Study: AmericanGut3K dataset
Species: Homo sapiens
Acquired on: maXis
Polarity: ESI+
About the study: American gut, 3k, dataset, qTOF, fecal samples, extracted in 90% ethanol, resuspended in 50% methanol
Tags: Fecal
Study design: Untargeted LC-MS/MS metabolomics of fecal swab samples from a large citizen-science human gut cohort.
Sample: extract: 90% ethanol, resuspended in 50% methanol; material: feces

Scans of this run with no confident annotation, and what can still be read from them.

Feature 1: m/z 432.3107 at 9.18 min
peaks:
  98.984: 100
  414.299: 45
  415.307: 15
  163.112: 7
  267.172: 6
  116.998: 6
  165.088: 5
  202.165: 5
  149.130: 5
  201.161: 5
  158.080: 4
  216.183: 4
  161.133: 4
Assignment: The ion is C26H42NO4+. Much of the strong signal is not assigned to this ion.

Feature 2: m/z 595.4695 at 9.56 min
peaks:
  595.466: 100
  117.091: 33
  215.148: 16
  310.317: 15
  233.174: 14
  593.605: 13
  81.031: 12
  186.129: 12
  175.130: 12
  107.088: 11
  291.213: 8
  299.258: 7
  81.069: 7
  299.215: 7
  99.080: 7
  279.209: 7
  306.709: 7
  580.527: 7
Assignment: By mass alone: 117.091 C6H13O2+, 99.080 C6H11O+, 81.069 C6H9+.

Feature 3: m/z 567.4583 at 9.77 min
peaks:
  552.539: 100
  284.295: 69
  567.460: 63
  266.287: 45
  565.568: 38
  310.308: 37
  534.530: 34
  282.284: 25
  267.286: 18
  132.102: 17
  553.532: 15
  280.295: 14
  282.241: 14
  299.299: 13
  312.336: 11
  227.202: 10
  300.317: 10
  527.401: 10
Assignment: By mass alone: 132.102 C6H14NO2+.

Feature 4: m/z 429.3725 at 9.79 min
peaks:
  429.373: 100  # precursor
  165.091: 53  # C10H13O2+
  163.110: 12
  164.083: 6  # C10H12O2+•
  205.124: 5
  137.095: 5
  427.303: 5
  233.150: 4
  219.137: 4  # C14H19O2+
  191.105: 4  # C12H15O2+
  177.091: 4  # C11H13O2+
  166.095: 4
  149.095: 3  # C10H13O+
  411.360: 3  # C29H47O+ (H2O lost)
  303.233: 2
Assignment: Ion C29H49O2+, likely [M+H]+ of C29H48O2; structure open. Likely class: Prenol lipids. Estimated probability 0.72.
Chance of each structure for C29H48O2 [M+H]+: C=C(C)CCCC(C)CCCC(C)CCCC1(C)CCc2c(C)c(O)c(C)c(C)c2O1, p=30%; C=C(C)C(CCC(C)CCCC(C)C)CCC1(C)CCc2c(C)c(O)c(C)c(C)c2O1, p=3%; none of these, p=67%

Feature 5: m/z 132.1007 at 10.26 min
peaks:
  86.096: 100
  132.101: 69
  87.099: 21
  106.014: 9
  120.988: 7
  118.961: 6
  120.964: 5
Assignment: Mass differences fit CH2O2 to 86.096. By mass alone: 86.096 C5H12N+.

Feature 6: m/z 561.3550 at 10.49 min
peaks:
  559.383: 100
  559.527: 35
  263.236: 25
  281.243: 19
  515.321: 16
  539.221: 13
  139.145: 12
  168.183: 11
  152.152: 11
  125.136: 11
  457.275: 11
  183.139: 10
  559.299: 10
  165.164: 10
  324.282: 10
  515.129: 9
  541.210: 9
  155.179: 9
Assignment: By mass alone: 165.164 C12H21+, 155.179 C11H23+.
